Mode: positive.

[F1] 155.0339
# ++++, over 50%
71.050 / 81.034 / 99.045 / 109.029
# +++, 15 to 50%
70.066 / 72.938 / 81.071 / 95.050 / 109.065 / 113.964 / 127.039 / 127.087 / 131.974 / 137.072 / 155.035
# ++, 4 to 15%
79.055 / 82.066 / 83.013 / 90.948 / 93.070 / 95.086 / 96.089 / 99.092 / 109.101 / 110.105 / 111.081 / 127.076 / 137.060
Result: Mass differences fit CO to 127.039, CH2O2 to 109.029, C2H2O3 to 81.034. Low-mass fragments fit 127.039 C6H7O3+, 109.029 C6H5O2+, 99.045 C5H7O2+, 95.050 C6H7O+, 83.013 C4H3O2+, 81.034 C5H5O+, 79.055 C6H7+. No formula scored well. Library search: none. Observed at 421 s.

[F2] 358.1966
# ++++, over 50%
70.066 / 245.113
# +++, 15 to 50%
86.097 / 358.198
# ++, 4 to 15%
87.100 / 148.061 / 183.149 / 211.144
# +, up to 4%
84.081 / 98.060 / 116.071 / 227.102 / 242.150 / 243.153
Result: Tentatively Ile-Pro-Glu, CCC(C)C(N)C(=O)N1CCCC1C(=O)NC(CCC(=O)O)C(=O)O or a related isomer (C16H27N3O6, [M+H]+). Confidence 0.53. Observed at 433 s.
Annotated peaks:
  m/z 70.066 C4H8N+
  m/z 86.097 C5H12N+
  m/z 148.061 C5H10NO4+
  m/z 183.149 C10H19N2O+
  m/z 211.144 C11H19N2O2+
  m/z 245.113 C10H17N2O5+
  m/z 358.198 C16H28N3O6+ precursor
Chance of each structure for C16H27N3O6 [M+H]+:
  Ile-Pro-Glu, CCC(C)C(N)C(=O)N1CCCC1C(=O)NC(CCC(=O)O)C(=O)O, p=0.13
  Leu-Pro-Glu, CC(C)CC(N)C(=O)N1CCCC1C(=O)NC(CCC(=O)O)C(=O)O, p=0.10
  none of these, p=0.77

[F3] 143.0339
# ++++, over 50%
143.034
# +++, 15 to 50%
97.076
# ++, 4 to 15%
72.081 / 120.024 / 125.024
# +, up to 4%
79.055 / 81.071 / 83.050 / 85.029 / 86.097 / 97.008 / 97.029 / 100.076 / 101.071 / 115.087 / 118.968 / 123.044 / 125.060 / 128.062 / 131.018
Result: C6H7O4+; most likely C6H6O4 as [M+H]+. No structure assigned. Observed at 427 s.

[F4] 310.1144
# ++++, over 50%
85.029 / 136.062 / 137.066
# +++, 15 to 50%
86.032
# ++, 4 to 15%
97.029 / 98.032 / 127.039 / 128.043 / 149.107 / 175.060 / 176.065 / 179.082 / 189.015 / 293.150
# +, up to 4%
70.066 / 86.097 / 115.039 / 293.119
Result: Tentatively CC(=O)OC1C(CO)OC(n2cnc3c(N)ncnc32)C1O or a related isomer (C12H15N5O5, [M+H]+). Confidence 0.51. Observed at 430 s.
Annotated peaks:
  m/z 85.029 C4H5O2+
  m/z 97.029 C5H5O2+
  m/z 127.039 C6H7O3+
  m/z 136.062 C5H6N5+
  m/z 149.107 C9H13N2+
  m/z 175.060 C7H11O5+
  m/z 179.082 C9H11N2O2+
Chance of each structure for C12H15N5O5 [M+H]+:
  CC(=O)OC1C(O)C(CO)OC1n1cnc2c(N)ncnc21, p=0.17
  CC(=O)OC1C(CO)OC(n2cnc3c(N)ncnc32)C1O, p=0.14
  none of these, p=0.69

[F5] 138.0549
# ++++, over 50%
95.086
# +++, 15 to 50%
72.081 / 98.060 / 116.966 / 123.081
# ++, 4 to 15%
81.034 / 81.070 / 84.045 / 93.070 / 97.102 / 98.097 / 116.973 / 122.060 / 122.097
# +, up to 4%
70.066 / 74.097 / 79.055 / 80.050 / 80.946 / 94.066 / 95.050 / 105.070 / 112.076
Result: Best ion formula, uncertain: C7H8NO2+. Much of the strong signal is not assigned to this ion. Observed at 430 s.

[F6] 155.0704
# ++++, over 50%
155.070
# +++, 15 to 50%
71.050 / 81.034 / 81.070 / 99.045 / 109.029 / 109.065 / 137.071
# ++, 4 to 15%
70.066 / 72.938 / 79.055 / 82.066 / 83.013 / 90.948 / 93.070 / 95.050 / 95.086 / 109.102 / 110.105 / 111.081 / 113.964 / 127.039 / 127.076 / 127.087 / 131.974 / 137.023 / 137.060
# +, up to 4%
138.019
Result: Mass differences fit C2H4 to 127.039, CH2O2 to 109.065, C2H6O to 109.029, C2H2O3 to 81.070. Low-mass fragments fit 127.076 C7H11O2+, 127.039 C6H7O3+, 111.081 C7H11O+, 109.065 C7H9O+, 109.029 C6H5O2+, 99.045 C5H7O2+, 95.086 C7H11+, 95.050 C6H7O+, 93.070 C7H9+, 83.013 C4H3O2+, 82.066 C5H8N+, 81.070 C6H9+, 81.034 C5H5O+. No formula scored well. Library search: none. Observed at 429 s.

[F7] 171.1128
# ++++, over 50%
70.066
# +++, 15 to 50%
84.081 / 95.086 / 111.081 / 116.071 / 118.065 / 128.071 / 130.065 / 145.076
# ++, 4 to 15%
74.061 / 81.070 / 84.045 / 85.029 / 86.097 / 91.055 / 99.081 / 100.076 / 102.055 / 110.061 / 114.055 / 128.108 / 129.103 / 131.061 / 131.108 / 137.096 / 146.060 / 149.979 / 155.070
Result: C8H15N2O2+; most likely C8H14N2O2 as [M+H]+. No structure assigned. Confidence 0.85. Observed at 439 s.
Annotated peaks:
  m/z 70.066 C4H8N+
  m/z 74.061 C3H8NO+ (C5H7NO lost)
  m/z 81.070 C6H9+ (C2H6N2O2 lost)
  m/z 84.045 C4H6NO+ (C4H9NO lost)
  m/z 84.081 C5H10N+ (C3H5NO2 lost)
  m/z 85.029 C4H5O2+ (C4H10N2 lost)
  m/z 86.097 C5H12N+ (C3H3NO2 lost)
  m/z 91.055 C7H7+ (CH8N2O2 lost)
  m/z 95.086 C7H11+ (CH4N2O2 lost)
  m/z 99.081 C6H11O+ (C2H4N2O lost)
  m/z 100.076 C5H10NO+ (C3H5NO lost)
  m/z 102.055 C4H8NO2+ (C4H7N lost)
  m/z 110.061 C6H8NO+ (C2H7NO lost)
  m/z 111.081 C7H11O+ (CH4N2O lost)
  m/z 114.055 C5H8NO2+ (C3H7N lost)
  m/z 116.071 C5H10NO2+ (C3H5N lost)
  m/z 118.065 C8H8N+ (2 H2O + NH3 lost)
  m/z 128.071 C6H10NO2+ (C2H5N lost)
  m/z 128.108 C7H14NO+ (HNCO lost)
  m/z 129.103 C6H13N2O+ (C2H2O lost)

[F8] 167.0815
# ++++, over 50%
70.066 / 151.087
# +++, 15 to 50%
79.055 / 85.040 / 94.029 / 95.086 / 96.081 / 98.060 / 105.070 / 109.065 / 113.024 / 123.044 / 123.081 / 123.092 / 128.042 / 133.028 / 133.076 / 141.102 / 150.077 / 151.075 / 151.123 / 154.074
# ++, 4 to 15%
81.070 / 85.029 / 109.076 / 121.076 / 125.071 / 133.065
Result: C8H11N2O2+; most likely C8H10N2O2 as [M+H]+. No structure assigned. Confidence 0.78. Observed at 441 s.
Annotated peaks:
  m/z 70.066 C4H8N+ (C4H3NO2 lost)
  m/z 79.055 C6H7+ (C2H4N2O2 lost)
  m/z 81.070 C6H9+ (C2H2N2O2 lost)
  m/z 85.029 C4H5O2+ (C4H6N2 lost)
  m/z 85.040 C3H5N2O+ (C5H6O lost)
  m/z 94.029 C5H4NO+ (C3H7NO lost)
  m/z 95.086 C7H11+ (CN2O2 lost)
  m/z 96.081 C6H10N+ (C2HNO2 lost)
  m/z 98.060 C5H8NO+ (C3H3NO lost)
  m/z 109.065 C7H9O+ (CH2N2O lost)
  m/z 109.076 C6H9N2+ (C2H2O2 lost)
  m/z 121.076 C7H9N2+ (CH2O2 lost)
  m/z 123.044 C7H7O2+ (CH4N2 lost)
  m/z 123.092 C7H11N2+ (CO2 lost)
  m/z 125.071 C6H9N2O+ (C2H2O lost)
  m/z 154.074 C7H10N2O2+•

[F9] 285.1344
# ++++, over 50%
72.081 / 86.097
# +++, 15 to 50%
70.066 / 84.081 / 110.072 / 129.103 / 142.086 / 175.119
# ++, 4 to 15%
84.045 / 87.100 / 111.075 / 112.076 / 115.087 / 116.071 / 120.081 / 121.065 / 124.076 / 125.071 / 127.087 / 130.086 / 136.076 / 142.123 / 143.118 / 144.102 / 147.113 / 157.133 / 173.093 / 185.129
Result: Tentatively CYCLO(-HIS-PHE), O=C1NC(Cc2cnc[nH]2)C(=O)NC1Cc1ccccc1 or a related isomer (C15H16N4O2, [M+H]+). A better scan would help confirm this. Confidence 0.62. Observed at 441 s.
Annotated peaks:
  m/z 70.066 C4H8N+
  m/z 72.081 C4H10N+
  m/z 84.045 C4H6NO+
  m/z 84.081 C5H10N+
  m/z 86.097 C5H12N+
  m/z 110.072 C5H8N3+
  m/z 115.087 C5H11N2O+
  m/z 116.071 C5H10NO2+
  m/z 120.081 C8H10N+
  m/z 121.065 C8H9O+
  m/z 124.076 C7H10NO+
  m/z 125.071 C6H9N2O+
  m/z 127.087 C6H11N2O+
  m/z 130.086 C6H12NO2+
  m/z 136.076 C8H10NO+
  m/z 142.086 C7H12NO2+
Chance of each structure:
  CYCLO(-HIS-PHE), O=C1NC(Cc2cnc[nH]2)C(=O)NC1Cc1ccccc1 as [M+H]+, p=0.62
  Phe-his, NC(Cc1ccccc1)C(=O)NC(Cc1cnc[nH]1)C(=O)O as [M+H-H2O]+, p=0.08
  none of these, p=0.30

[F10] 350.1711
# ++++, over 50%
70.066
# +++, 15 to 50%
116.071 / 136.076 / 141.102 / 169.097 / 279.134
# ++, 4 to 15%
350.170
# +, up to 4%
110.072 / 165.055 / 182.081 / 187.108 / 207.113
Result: Likely Ala-Pro-Tyr, CC(N)C(=O)N1CCCC1C(=O)NC(Cc1ccc(O)cc1)C(=O)O or a close isomer (C17H23N3O5, [M+H]+). Confidence 0.74. Observed at 440 s.
Annotated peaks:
  m/z 70.066 C4H8N+
  m/z 116.071 C5H10NO2+
  m/z 136.076 C8H10NO+
  m/z 141.102 C7H13N2O+
  m/z 169.097 C8H13N2O2+
  m/z 279.134 C14H19N2O4+ (C3H5NO lost)
  m/z 350.170 C17H24N3O5+ precursor
Chance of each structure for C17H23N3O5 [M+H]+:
  Ala-Pro-Tyr, CC(N)C(=O)N1CCCC1C(=O)NC(Cc1ccc(O)cc1)C(=O)O, p=0.74
  none of these, p=0.26

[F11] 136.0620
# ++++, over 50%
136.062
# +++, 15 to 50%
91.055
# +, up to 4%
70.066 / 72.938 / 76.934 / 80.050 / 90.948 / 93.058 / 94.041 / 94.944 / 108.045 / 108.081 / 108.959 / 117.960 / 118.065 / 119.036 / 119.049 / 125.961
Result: The ion is C5H6N5+. Observed at 432 s.

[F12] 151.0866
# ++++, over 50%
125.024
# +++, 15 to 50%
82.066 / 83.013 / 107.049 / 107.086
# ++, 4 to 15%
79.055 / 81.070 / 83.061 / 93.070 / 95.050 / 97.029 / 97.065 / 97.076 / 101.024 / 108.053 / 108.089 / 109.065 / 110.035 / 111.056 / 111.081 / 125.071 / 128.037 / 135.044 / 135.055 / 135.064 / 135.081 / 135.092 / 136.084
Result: Best ion formula, uncertain: C8H11N2O+. Much of the strong signal is not assigned to this ion. Observed at 432 s.

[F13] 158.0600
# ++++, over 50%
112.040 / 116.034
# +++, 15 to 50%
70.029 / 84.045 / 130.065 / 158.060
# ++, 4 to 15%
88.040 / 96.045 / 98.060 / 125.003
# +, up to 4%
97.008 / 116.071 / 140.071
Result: Best ion formula, uncertain: C10H8NO+. Much of the strong signal is not assigned to this ion. Observed at 431 s.

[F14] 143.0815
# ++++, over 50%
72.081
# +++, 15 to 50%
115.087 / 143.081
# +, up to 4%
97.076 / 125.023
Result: C6H11N2O2+; most likely C6H10N2O2 as [M+H]+. No structure assigned. Confidence 0.78. Observed at 442 s.
Annotated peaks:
  m/z 72.081 C4H10N+ (C2HNO2 lost)
  m/z 115.087 C5H11N2O+ (CO lost)
  m/z 143.081 C6H11N2O2+ precursor

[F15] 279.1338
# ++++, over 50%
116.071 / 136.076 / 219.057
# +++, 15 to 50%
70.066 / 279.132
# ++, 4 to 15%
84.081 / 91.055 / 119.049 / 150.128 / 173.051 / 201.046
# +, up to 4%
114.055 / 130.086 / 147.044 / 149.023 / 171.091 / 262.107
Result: Likely tyrosyl-proline, NC(Cc1ccc(O)cc1)C(=O)N1CCCC1C(=O)O or a close isomer (C14H18N2O4, [M+H]+). Confidence 0.70. Observed at 432 s.
Annotated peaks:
  m/z 70.066 C4H8N+
  m/z 84.081 C5H10N+
  m/z 91.055 C7H7+
  m/z 116.071 C5H10NO2+
  m/z 119.049 C8H7O+
  m/z 136.076 C8H10NO+
  m/z 150.128 C10H16N+
  m/z 279.132 C14H19N2O4+ precursor
Chance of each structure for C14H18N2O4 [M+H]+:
  tyrosyl-proline, NC(Cc1ccc(O)cc1)C(=O)N1CCCC1C(=O)O, p=0.70
  none of these, p=0.30

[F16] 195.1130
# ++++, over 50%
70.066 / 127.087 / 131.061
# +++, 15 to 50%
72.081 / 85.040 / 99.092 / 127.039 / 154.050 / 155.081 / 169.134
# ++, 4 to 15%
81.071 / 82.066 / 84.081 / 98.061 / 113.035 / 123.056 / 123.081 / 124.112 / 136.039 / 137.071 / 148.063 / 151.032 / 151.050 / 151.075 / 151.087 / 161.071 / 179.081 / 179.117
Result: Best ion formula, uncertain: C10H15N2O2+. Confidence 0.65. Observed at 437 s.
Annotated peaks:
  m/z 70.066 C4H8N+
  m/z 72.081 C4H10N+
  m/z 81.071 C6H9+
  m/z 82.066 C5H8N+
  m/z 84.081 C5H10N+
  m/z 85.040 C3H5N2O+
  m/z 98.061 C5H8NO+ (C5H7NO lost)
  m/z 99.092 C5H11N2+ (C5H4O2 lost)
  m/z 113.035 C4H5N2O2+ (C6H10 lost)
  m/z 123.056 C6H7N2O+ (C4H8O lost)
  m/z 123.081 C8H11O+ (C2H4N2O lost)
  m/z 124.112 C8H14N+ (C2HNO2 lost)
  m/z 127.087 C6H11N2O+ (C4H4O lost)
  m/z 131.061 C8H7N2+ (C2H8O2 lost)
  m/z 136.039 C7H6NO2+ (C3H9N lost)
  m/z 137.071 C7H9N2O+ (C3H6O lost)
  m/z 151.050 C7H7N2O2+ (C3H8 lost)
  m/z 151.075 C9H11O2+ (CH4N2 lost)
  m/z 151.087 C8H11N2O+ (C2H4O lost)
  m/z 155.081 C7H11N2O2+ (C3H4 lost)
  m/z 161.071 C9H9N2O+ (CH6O lost)
  m/z 179.081 C9H11N2O2+ (CH4 lost)

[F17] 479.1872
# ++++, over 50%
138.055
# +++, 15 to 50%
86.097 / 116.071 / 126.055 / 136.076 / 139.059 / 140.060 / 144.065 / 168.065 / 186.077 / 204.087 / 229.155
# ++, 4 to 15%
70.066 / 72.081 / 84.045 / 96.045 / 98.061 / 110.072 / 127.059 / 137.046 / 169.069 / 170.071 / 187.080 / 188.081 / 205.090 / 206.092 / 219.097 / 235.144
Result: Likely (NAG)(NAM)-None, CC(=O)NC1C(OC2C(CO)OC(O)C(NC(C)=O)C2OC(C)C(=O)O)OC(CO)C(O)C1O or a close isomer (C19H32N2O13, [M+H-H2O]+). Confidence 0.75. Observed at 438 s.
Annotated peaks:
  m/z 70.066 C4H8N+
  m/z 72.081 C4H10N+
  m/z 84.045 C4H6NO+
  m/z 86.097 C5H12N+
  m/z 96.045 C5H6NO+
  m/z 98.061 C5H8NO+
  m/z 116.071 C5H10NO2+
  m/z 126.055 C6H8NO2+
  m/z 136.076 C8H10NO+
  m/z 138.055 C7H8NO2+
  m/z 144.065 C6H10NO3+
  m/z 168.065 C8H10NO3+
  m/z 186.077 C8H12NO4+
  m/z 204.087 C8H14NO5+
  m/z 205.090 C15H11N+•
  m/z 219.097 C8H15N2O5+
  m/z 229.155 C11H21N2O3+
  m/z 235.144 C13H19N2O2+
Chance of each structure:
  (NAG)(NAM)-None, CC(=O)NC1C(OC2C(CO)OC(O)C(NC(C)=O)C2OC(C)C(=O)O)OC(CO)C(O)C1O as [M+H-H2O]+, p=0.07
  (NAG)(anNAM)-None, CC(=O)NC1C(OC2C3COC(O3)C(NC(C)=O)C2OC(C)C(=O)O)OC(CO)C(O)C1O as [M+H]+, p=0.04
  none of these, p=0.89

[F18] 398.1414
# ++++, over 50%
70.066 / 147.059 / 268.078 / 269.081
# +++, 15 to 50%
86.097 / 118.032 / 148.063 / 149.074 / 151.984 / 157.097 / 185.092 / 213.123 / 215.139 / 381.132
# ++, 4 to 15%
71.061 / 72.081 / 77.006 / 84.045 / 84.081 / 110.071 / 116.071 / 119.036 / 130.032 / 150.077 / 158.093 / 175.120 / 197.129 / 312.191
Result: Low-mass fragments fit 158.093 C6H12N3O2+, 157.097 C7H13N2O2+, 150.077 C6H8N5+, 116.071 C5H10NO2+, 110.071 C5H8N3+, 86.097 C5H12N+, 84.081 C5H10N+, 84.045 C4H6NO+, 72.081 C4H10N+, 71.061 C3H7N2+. Often a marker: 86.097 (leucine or isoleucine immonium); isomers are possible. No formula scored well. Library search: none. Observed at 440 s.

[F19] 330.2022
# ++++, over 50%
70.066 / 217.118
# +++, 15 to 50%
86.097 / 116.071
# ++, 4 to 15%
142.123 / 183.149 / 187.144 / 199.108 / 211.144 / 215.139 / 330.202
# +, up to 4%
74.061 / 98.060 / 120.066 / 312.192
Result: Tentatively Ile-Pro-Thr, CCC(C)C(N)C(=O)N1CCCC1C(=O)NC(C(=O)O)C(C)O or a related isomer (C15H27N3O5, [M+H]+). Class: Carboxylic acids and derivatives. Confidence 0.61. Observed at 441 s.
Annotated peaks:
  m/z 70.066 C4H8N+
  m/z 86.097 C5H12N+
  m/z 116.071 C5H10NO2+
  m/z 142.123 C8H16NO+
  m/z 183.149 C10H19N2O+
  m/z 187.144 C9H19N2O2+
  m/z 199.108 C9H15N2O3+
  m/z 211.144 C11H19N2O2+
  m/z 215.139 C10H19N2O3+
  m/z 217.118 C9H17N2O4+
  m/z 330.202 C15H28N3O5+ precursor
Chance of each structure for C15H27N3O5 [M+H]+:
  Ile-Pro-Thr, CCC(C)C(N)C(=O)N1CCCC1C(=O)NC(C(=O)O)C(C)O, p=0.61
  Leu-Pro-Thr, CC(C)CC(N)C(=O)N1CCCC1C(=O)NC(C(=O)O)C(C)O, p=0.12
  none of these, p=0.27

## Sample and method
Acquired on: Q Exactive
Medium: MYM
Run type: medium control
Extract: methanol
Project: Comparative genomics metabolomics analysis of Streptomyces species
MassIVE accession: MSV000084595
